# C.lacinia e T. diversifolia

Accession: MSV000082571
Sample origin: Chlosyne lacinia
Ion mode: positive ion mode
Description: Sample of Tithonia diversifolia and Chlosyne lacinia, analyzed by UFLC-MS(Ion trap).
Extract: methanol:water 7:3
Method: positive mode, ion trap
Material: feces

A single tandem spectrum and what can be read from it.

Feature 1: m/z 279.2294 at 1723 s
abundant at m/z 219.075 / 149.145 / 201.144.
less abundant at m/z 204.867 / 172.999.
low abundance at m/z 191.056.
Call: Tentative composition C16H32NaO2+. Some main peaks are unassigned, so the spectrum may be mixed.
